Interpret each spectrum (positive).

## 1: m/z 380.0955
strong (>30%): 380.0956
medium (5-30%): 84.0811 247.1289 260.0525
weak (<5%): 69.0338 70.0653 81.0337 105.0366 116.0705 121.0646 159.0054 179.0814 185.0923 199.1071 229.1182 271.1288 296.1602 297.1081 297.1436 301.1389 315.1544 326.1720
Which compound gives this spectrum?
By mass alone: 116.0705 C5H10NO2+, 84.0811 C5H10N+, 81.0337 C5H5O+, 70.0653 C4H8N+, 69.0338 C4H5O+. Commonly read as 84.0811 (lysine or pipecolate immonium), 70.0653 (proline immonium), though other structures fit. Formula: undetermined. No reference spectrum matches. Retention 16 s.

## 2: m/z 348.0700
strong (>30%): 72.0811 [C4H10N+] 84.0808 [C5H10N+] 89.0420 105.0369 128.1069 [C7H14NO+] 129.1022 [C6H13N2O+] 185.1282 204.0181 [C7H9O5P+•] 330.0573 348.0698 [C10H15N5O7P+ precursor]
medium (5-30%): 70.0654 [C4H8N+] 95.0605 [C5H7N2+] 173.1282 185.0924 [C8H13N2O3+] 186.1119 187.1073 [C8H15N2O3+] 199.1072 [C9H15N2O3+] 199.1805 204.1225 212.0766 246.0280 [C7H9N3O5P+] 285.1439
What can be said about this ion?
Ion formula C10H15N5O7P+; adduct and structure open. A better scan would help confirm this. Retention 17 s.

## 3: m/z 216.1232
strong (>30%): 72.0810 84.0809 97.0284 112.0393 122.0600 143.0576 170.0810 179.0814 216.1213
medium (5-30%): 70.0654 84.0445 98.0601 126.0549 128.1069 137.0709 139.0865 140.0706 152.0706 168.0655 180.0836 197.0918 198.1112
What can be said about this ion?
Neutral losses: C2H6O to 170.0810, C5H8O4 to 84.0809, C6H10O4 to 70.0654. Formula candidates: C10H18NO4+ (78% of fragment height). If right, neutral C10H17NO4, [M+H]+. If C10H18NO4+: assigned ions: 170.0810 C8H12NO3+, 168.0655 C8H10NO3+, 152.0706 C8H10NO2+, 140.0706 C7H10NO2+, 128.1069 C7H14NO+, 126.0549 C6H8NO2+, 122.0600 C7H8NO+, 112.0393 C5H6NO2+, 98.0601 C5H8NO+, 97.0284 C5H5O2+, 84.0809 C5H10N+, 84.0445 C4H6NO+, 72.0810 C4H10N+, 70.0654 C4H8N+. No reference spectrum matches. Retention 18 s.

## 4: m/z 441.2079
strong (>30%): 81.0337 [C5H5O+] 84.0809 [C5H10N+] 128.0708 [C6H10NO2+] 164.1071 [C10H14NO+] 212.1283 [C11H18NO3+] 216.1233 [C10H18NO4+] 225.1233 [C11H17N2O3+] 405.1882 [C17H29N2O9+ (2 H2O lost)] 423.1976 [C17H31N2O10+ (H2O lost)] 441.2086 [C17H33N2O11+ precursor]
medium (5-30%): 98.0965 [C6H12N+] 130.0864 [C6H12NO2+] 156.1021 [C8H14NO2+] 182.1178 [C10H16NO2+] 194.1180 [C11H16NO2+] 200.1281 [C10H18NO3+] 230.1387 [C11H20NO4+] 244.1181 [C11H18NO5+] 246.1335 [C11H20NO5+] 260.1121 [C11H18NO6+] 262.1291 [C11H20NO6+] 357.1657 [C16H25N2O7+ (CH8O4 lost)]
What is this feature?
Best ion formula, uncertain: C17H33N2O11+. Retention 18 s.

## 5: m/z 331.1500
strong (>30%): 87.0441 [C4H7O2+] 331.1497 [C14H23N2O7+ precursor]
medium (5-30%): 70.0655 [C4H8N+] 84.0809 [C5H10N+] 86.0602 [C4H8NO+] 86.0965 [C5H12N+] 149.0709 [C8H9N2O+] 152.0706 [C8H10NO2+] 163.0867 [C9H11N2O+] 179.0815 [C9H11N2O2+] 185.0920 [C8H13N2O3+] 191.0816 197.0919 [C9H13N2O3+] 198.9854 209.0921 [C10H13N2O3+] 227.1027 [C10H15N2O4+] 241.1546 [C12H21N2O3+ (C2H2O4 lost)] 242.0509 245.1131 [C10H17N2O5+ (C4H6O2 lost)] 271.1290 [C12H19N2O5+ (C2H4O2 lost)] 271.1652 275.1237 [C11H19N2O6+ (C3H4O lost)]
Which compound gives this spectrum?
Tentatively COC1=C(NCCCC(=O)O)CC(O)(CO)CC1=NCC(=O)O (C14H22N2O7, [M+H]+). Retention 19 s.
Ranked candidates for C14H22N2O7 [M+H]+: COC1=C(NCCCC(=O)O)CC(O)(CO)CC1=NCC(=O)O (67%) | not listed (33%)

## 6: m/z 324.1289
strong (>30%): 84.0445 [C4H6NO+] 97.0285 [C5H5O2+] 162.0762 [C6H12NO4+] 226.0711 [C10H12NO5+ (C2H10O4 lost)] 288.1088 [C12H18NO7+ (2 H2O lost)] 306.1174 [C12H20NO8+ (H2O lost)]
medium (5-30%): 81.0337 [C5H5O+] 84.0809 [C5H10N+] 85.0285 [C4H5O2+] 96.0444 [C5H6NO+] 126.0551 [C6H8NO2+] 127.0390 [C6H7O3+] 130.0499 [C5H8NO3+] 144.0656 [C6H10NO3+] 162.0557 [C9H8NO2+] 174.0762 [C7H12NO4+] 180.0653 [C9H10NO3+] 208.0607 [C10H10NO4+] 240.0866 [C11H14NO5+ (CH8O4 lost)] 288.0724 306.0828 324.1298 [C12H22NO9+ precursor]
What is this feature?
C12H22NO9+; most likely C12H21NO9 as [M+H]+. No structure assigned. Retention 19 s.
Ranked candidates for C12H21NO9 [M+H]+: COC(=O)CCC(NCC(=O)C(O)C(O)C(O)CO)C(=O)O (in silico) (8%) | O=CC(NC(CCCC(=O)O)C(=O)O)C(O)C(O)C(O)CO (in silico) (4%) | not listed (88%)

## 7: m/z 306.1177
strong (>30%): 70.0655 [C4H8N+] 84.0445 [C4H6NO+] 84.0809 [C5H10N+] 97.0285 [C5H5O2+] 132.0842 143.0815 162.0762 [C6H12NO4+] 174.0762 [C7H12NO4+] 197.0921 240.0866 [C11H14NO5+ (CH6O3 lost)] 287.1237 288.1078 [C12H18NO7+ (H2O lost)] 306.1188 [C12H20NO8+ precursor]
medium (5-30%): 81.0337 [C5H5O+] 85.0285 [C4H5O2+] 116.0708 [C5H10NO2+] 125.0709 126.0912 [C7H12NO+] 144.0658 [C6H10NO3+] 156.0656 [C7H10NO3+] 199.1075 227.1027
What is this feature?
Best ion formula, uncertain: C12H20NO8+. Retention 19 s.

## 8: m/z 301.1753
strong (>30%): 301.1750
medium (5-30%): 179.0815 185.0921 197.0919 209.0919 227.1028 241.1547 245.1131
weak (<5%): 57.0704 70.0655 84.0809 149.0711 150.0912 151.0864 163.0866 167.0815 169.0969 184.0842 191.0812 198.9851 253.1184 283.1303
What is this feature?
Neutral losses: C4H8 to 245.1131, C2H4O2 to 241.1547. Formula candidates: C14H25N2O5+ (80% of fragment height). If right, neutral C14H24N2O5, [M+H]+. If C14H25N2O5+: peaks explained: 253.1184 C12H17N2O4+, 245.1131 C10H17N2O5+, 241.1547 C12H21N2O3+, 227.1028 C10H15N2O4+, 197.0919 C9H13N2O3+, 185.0921 C8H13N2O3+, 169.0969 C8H13N2O2+, 167.0815 C8H11N2O2+, 163.0866 C9H11N2O+, 151.0864 C8H11N2O+, 150.0912 C9H12NO+, 149.0711 C8H9N2O+, 84.0809 C5H10N+, 70.0655 C4H8N+, 57.0704 C4H9+. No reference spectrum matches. Retention 21 s.

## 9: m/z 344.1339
strong (>30%): 136.0757 [C8H10NO+] 148.0757 [C9H10NO+] 165.0546 [C9H9O3+] 182.0811 [C9H12NO3+] 280.1176 [C14H18NO5+ (CH2O2 + H2O lost)] 308.1123 [C15H18NO6+ (2 H2O lost)] 326.1233 [C15H20NO7+ (H2O lost)]
medium (5-30%): 69.0338 [C4H5O+] 70.0653 [C4H8N+] 85.0285 [C4H5O2+] 97.0284 [C5H5O2+] 107.0491 [C7H7O+] 119.0492 [C8H7O+] 123.0441 [C7H7O2+] 127.0390 [C6H7O3+] 144.0656 [C6H10NO3+] 147.0441 [C9H7O2+] 161.0685 194.0811 [C10H12NO3+] 255.1705 260.0917 [C14H14NO4+ (CH8O4 lost)] 327.1249
What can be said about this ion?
Likely N-Fructosyl tyrosine, O=C(O)C(Cc1ccc(O)cc1)NCC1(O)OC(CO)C(O)C1O or a close isomer (C15H21NO8, [M+H]+). Likely class: Carboxylic acids and derivatives. Retention 21 s.
Ranked candidates for C15H21NO8 [M+H]+: N-(1-deoxy-fructopyranos-1-yl)-tyrosine betaine, O=C(O)C(Cc1ccc(O)cc1)NCC1(O)OCC(O)C(O)C1O (18%) | N-Fructosyl tyrosine, O=C(O)C(Cc1ccc(O)cc1)NCC1(O)OC(CO)C(O)C1O (17%) | O=C(O)C(Cc1ccc(O)cc1)NCC(=O)C(O)C(O)C(O)CO (3%) | not listed (62%)

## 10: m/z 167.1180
strong (>30%): 167.1180 [C9H15N2O+ precursor]
medium (5-30%): 96.0445 [C5H6NO+ (C4H9N lost)] 138.0550 138.1152 139.1231 [C8H15N2+ (CO lost)]
weak (<5%): 70.0654 [C4H8N+ (C5H7NO lost)] 98.0600 [C5H8NO+ (C4H7N lost)] 120.0526 121.0761 [C7H9N2+ (C2H6O lost)] 122.0601 [C7H8NO+ (C2H7N lost)] 123.0441 123.0915 [C7H11N2+ (C2H4O lost)] 124.0392 124.0477 124.0998 125.0709 [C6H9N2O+ (C3H6 lost)] 126.0550 137.0707 [C7H9N2O+ (C2H6 lost)] 137.1069 [C8H13N2+ (CH2O lost)] 149.0710 149.1072 [C9H13N2+ (H2O lost)] 150.0549
What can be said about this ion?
C9H15N2O+; most likely C9H14N2O as [M+H]+. No structure assigned. Retention 22 s.

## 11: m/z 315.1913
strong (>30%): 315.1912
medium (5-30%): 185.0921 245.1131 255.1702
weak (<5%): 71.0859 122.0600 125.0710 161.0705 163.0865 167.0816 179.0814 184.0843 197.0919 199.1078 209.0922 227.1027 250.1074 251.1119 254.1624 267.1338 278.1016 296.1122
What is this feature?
Neutral losses: C2H4O2 to 255.1702. Formula candidates: C15H27N2O5+ (78% of fragment height). If right, neutral C15H26N2O5, [M+H]+. If C15H27N2O5+: assigned ions: 267.1338 C13H19N2O4+, 255.1702 C13H23N2O3+, 245.1131 C10H17N2O5+, 227.1027 C10H15N2O4+, 199.1078 C9H15N2O3+, 197.0919 C9H13N2O3+, 185.0921 C8H13N2O3+, 167.0816 C8H11N2O2+, 163.0865 C9H11N2O+, 161.0705 C9H9N2O+, 125.0710 C6H9N2O+, 122.0600 C7H8NO+, 71.0859 C5H11+. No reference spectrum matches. Retention 22 s.

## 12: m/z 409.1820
strong (>30%): 325.1391 [C15H21N2O6+ (CH8O4 lost)] 373.1603 [C16H25N2O8+ (2 H2O lost)]
medium (5-30%): 72.0811 [C4H10N+] 81.0338 [C5H5O+] 84.0809 [C5H10N+] 86.0965 [C5H12N+] 96.0445 [C5H6NO+] 97.0285 [C5H5O2+] 121.0649 [C8H9O+] 150.0916 [C9H12NO+] 163.0612 164.1071 [C10H14NO+] 212.0555 [C9H10NO5+] 212.1283 [C11H18NO3+] 216.1229 [C10H18NO4+] 229.1186 [C10H17N2O4+] 230.1392 [C11H20NO4+] 247.1297 [C10H19N2O5+] 326.1422 337.1373 355.1499 [C16H23N2O7+ (3 H2O lost)] 391.1729 [C16H27N2O9+ (H2O lost)]
Identity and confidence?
C16H29N2O10+; most likely C16H28N2O10 as [M+H]+. No structure assigned. Retention 23 s.
Ranked candidates for C16H28N2O10 [M+H]+: N-(1-deoxyfructos-1-yl)-isoleucyl-aspartate, CCC(C)C(NCC1(O)OCC(O)C(O)C1O)C(=O)NC(CC(=O)O)C(=O)O (35%) | N-(1-deoxyfructos-1-yl)-valyl-glutamate, CC(C)C(NCC1(O)OCC(O)C(O)C1O)C(=O)NC(CCC(=O)O)C(=O)O (5%) | CC(C)CC(NCC(=O)C(O)C(O)C(O)CO)C(=O)NC(CC(=O)O)C(=O)O (in silico) (4%) | not listed (56%)

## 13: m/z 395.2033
strong (>30%): 86.0965 [C5H12N+] 121.0648 [C8H9O+] 164.1071 [C10H14NO+] 234.0974 [C9H16NO6+] 246.1335 [C11H20NO5+] 311.1591 [C15H23N2O5+ (CH8O4 lost)] 359.1818 [C16H27N2O7+ (2 H2O lost)]
medium (5-30%): 88.0394 [C3H6NO2+] 133.0318 168.0655 [C8H10NO3+] 198.0759 [C9H12NO4+] 200.1282 [C10H18NO3+] 210.1128 [C11H16NO3+] 212.1283 [C11H18NO3+] 216.0870 [C9H14NO5+] 218.1387 [C10H20NO4+] 228.1230 [C11H18NO4+] 230.1388 [C11H20NO4+] 275.1228 [C11H19N2O6+] 293.1492 [C15H21N2O4+] 311.1239 [C14H19N2O6+ (C2H12O3 lost)] 341.1707 [C16H25N2O6+ (3 H2O lost)]
Best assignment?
Best ion formula, uncertain: C16H31N2O9+. Retention 23 s.

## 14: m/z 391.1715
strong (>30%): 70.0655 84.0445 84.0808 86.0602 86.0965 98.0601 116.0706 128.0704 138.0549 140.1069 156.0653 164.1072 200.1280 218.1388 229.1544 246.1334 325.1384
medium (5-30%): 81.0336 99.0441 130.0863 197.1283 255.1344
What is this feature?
Formula candidates: C16H27N2O9+ (100% of fragment height); C17H31N2O4S2+ (100% of fragment height). If right, neutral C16H26N2O9, [M+H]+. If C16H27N2O9+: main product ions: 325.1384 C15H21N2O6+, 255.1344 C12H19N2O4+, 246.1334 C11H20NO5+, 229.1544 C11H21N2O3+, 218.1388 C10H20NO4+, 200.1280 C10H18NO3+, 197.1283 C10H17N2O2+, 164.1072 C10H14NO+, 156.0653 C7H10NO3+, 140.1069 C8H14NO+, 138.0549 C7H8NO2+, 130.0863 C6H12NO2+, 128.0704 C6H10NO2+, 116.0706 C5H10NO2+, 99.0441 C5H7O2+, 98.0601 C5H8NO+, 86.0965 C5H12N+, 86.0602 C4H8NO+, 84.0808 C5H10N+, 84.0445 C4H6NO+, 81.0336 C5H5O+, 70.0655 C4H8N+. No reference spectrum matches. Retention 26 s.

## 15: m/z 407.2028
strong (>30%): 281.1492 [C14H21N2O4+] 299.1598 [C14H23N2O5+] 329.1707 [C15H25N2O6+ (C2H6O3 lost)] 371.1816 [C17H27N2O7+ (2 H2O lost)] 389.1918 [C17H29N2O8+ (H2O lost)] 407.2036 [C17H31N2O9+ precursor]
medium (5-30%): 70.0655 [C4H8N+] 81.0337 [C5H5O+] 84.0444 [C4H6NO+] 84.0808 [C5H10N+] 86.0965 [C5H12N+] 97.0286 [C5H5O2+] 126.0554 [C6H8NO2+] 129.1029 [C6H13N2O+] 167.0820 [C8H11N2O2+] 227.1034 [C10H15N2O4+] 230.1394 [C11H20NO4+] 251.1381 258.1334 [C12H20NO5+] 276.1445 [C12H22NO6+] 311.1608 [C15H23N2O5+ (C2H8O4 lost)] 341.1707 [C16H25N2O6+ (CH6O3 lost)]
Annotation?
Best ion formula, uncertain: C17H31N2O9+. Retention 27 s.

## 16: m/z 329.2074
strong (>30%): 120.0808 [C8H10N+] 329.2075 [C16H29N2O5+ precursor]
medium (5-30%): 70.0654 [C4H8N+] 85.0285 [C4H5O2+] 97.0285 [C5H5O2+] 121.0841 127.0392 [C6H7O3+] 132.0808 [C9H10N+] 133.0842 166.0863 [C9H12NO2+] 167.0912 178.0860 [C10H12NO2+] 181.1336 [C10H17N2O+] 239.1755 [C13H23N2O2+ (C3H6O3 lost)] 259.1287 [C11H19N2O5+ (C5H10 lost)] 264.1227 265.1261 269.1857 [C14H25N2O3+ (C2H4O2 lost)] 292.1176 293.1209 310.1284 311.1310
Identity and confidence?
Best ion formula, uncertain: C16H29N2O5+. Another ion of the same compound would help confirm this. Retention 27 s.

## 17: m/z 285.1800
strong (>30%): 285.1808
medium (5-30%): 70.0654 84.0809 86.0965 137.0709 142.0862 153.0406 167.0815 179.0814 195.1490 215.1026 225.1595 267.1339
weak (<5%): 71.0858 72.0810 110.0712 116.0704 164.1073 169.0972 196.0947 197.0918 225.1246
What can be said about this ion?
Neutral losses: C2H4O2 to 225.1595. By mass alone: 169.0972 C8H13N2O2+, 167.0815 C8H11N2O2+, 164.1073 C10H14NO+, 142.0862 C7H12NO2+, 137.0709 C7H9N2O+, 116.0704 C5H10NO2+, 110.0712 C5H8N3+, 86.0965 C5H12N+, 84.0809 C5H10N+, 72.0810 C4H10N+, 71.0858 C5H11+, 70.0654 C4H8N+. Commonly read as 110.0712 (histidine immonium), 86.0965 (leucine or isoleucine immonium), 84.0809 (lysine or pipecolate immonium), though other structures fit. Formula: undetermined. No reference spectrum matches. Retention 28 s.

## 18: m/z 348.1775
strong (>30%): 72.0811 [C4H10N+] 74.0603 [C3H8NO+] 84.0808 [C5H10N+] 86.0966 [C5H12N+] 89.0420 121.0649 [C8H9O+] 173.1287 [C8H17N2O2+] 187.1441 [C9H19N2O2+] 198.1127 [C10H16NO3+]
medium (5-30%): 70.0654 [C4H8N+] 81.0336 [C5H5O+] 84.0445 [C4H6NO+] 116.0707 [C5H10NO2+] 150.0914 [C9H12NO+] 186.1129 [C9H16NO3+] 201.1226 [C9H17N2O3+] 215.1387 [C10H19N2O3+] 229.1183 [C10H17N2O4+] 281.1502 293.1497 311.1593 329.1722
Identity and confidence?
C14H26N3O7+; most likely C14H25N3O7 as [M+H]+. No structure assigned. A better scan would help confirm this. Retention 28 s.
Ranked candidates for C14H25N3O7 [M+H]+: Leu-Ser-Glu, CC(C)CC(N)C(=O)NC(CO)C(=O)NC(CCC(=O)O)C(=O)O (12%) | not listed (88%)

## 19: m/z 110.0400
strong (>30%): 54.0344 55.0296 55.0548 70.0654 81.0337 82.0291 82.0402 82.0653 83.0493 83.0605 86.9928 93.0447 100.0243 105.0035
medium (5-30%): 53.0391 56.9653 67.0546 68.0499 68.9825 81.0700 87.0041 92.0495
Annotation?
Formula: undetermined. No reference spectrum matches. Retention 28 s.

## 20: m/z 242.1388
strong (>30%): 83.0605 86.0965 [C5H12N+] 140.1069 [C8H14NO+] 196.1329 [C11H18NO2+ (CH2O2 lost)] 197.1280 224.0918 242.1397 [C12H20NO4+ precursor]
medium (5-30%): 57.0340 [C3H5O+] 69.0702 [C5H9+] 70.0654 [C4H8N+] 84.0444 [C4H6NO+] 84.0809 [C5H10N+] 101.0598 [C5H9O2+] 122.0601 [C7H8NO+] 129.0656 140.0706 [C7H10NO2+] 167.1176 178.1224 [C11H16NO+ (CH2O2 + H2O lost)] 181.1330 196.1461 198.1123 [C10H16NO3+ (C2H4O lost)] 225.1230
Identity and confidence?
C12H20NO4+; most likely C12H19NO4 as [M+H]+. No structure assigned. Retention 30 s.

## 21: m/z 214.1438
strong (>30%): 72.0811 [C4H10N+] 86.0965 [C5H12N+] 116.0706 [C5H10NO2+ (C6H10O lost)] 195.1491 214.1437 [C11H20NO3+ precursor]
medium (5-30%): 55.0548 [C4H7+] 69.0702 [C5H9+] 70.0654 [C4H8N+] 84.0445 [C4H6NO+] 84.0809 [C5H10N+] 87.0999 98.0965 [C6H12N+] 100.0757 [C5H10NO+] 112.0757 [C6H10NO+] 128.1070 [C7H14NO+ (C4H6O2 lost)] 137.1074 151.1233 168.1020 [C9H14NO2+ (C2H6O lost)] 187.1437 195.1131 196.0966 196.1524
What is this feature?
C11H20NO3+; most likely C11H19NO3 as [M+H]+. No structure assigned. Retention 31 s.

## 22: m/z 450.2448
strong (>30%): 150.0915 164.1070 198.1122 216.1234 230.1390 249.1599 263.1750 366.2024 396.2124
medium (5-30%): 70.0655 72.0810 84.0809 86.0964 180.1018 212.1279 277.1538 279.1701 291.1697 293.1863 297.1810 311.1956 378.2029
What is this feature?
Neutral losses: 3 H2O to 396.2124. By mass alone: 164.1070 C10H14NO+, 150.0915 C9H12NO+, 86.0964 C5H12N+, 84.0809 C5H10N+, 72.0810 C4H10N+, 70.0655 C4H8N+. Commonly read as 86.0964 (leucine or isoleucine immonium), 84.0809 (lysine or pipecolate immonium), though other structures fit. Formula: undetermined. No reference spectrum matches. Retention 32 s.

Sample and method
Species: Mus musculus
MS platform: Q Exactive
Study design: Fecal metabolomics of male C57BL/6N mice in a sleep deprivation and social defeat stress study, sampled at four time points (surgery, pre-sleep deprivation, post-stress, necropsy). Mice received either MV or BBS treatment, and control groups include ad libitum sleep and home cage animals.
Treatment: MV
Extract: methanol-water (1:1)
Strain: C57BL/6N
Latitude and longitude as deposited: 42.06 N, 87.67 W
Sleep: sleep deprivation
Time: necropsy
Material: stool
Method: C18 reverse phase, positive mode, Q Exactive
Data set: ONR Primary - Stool
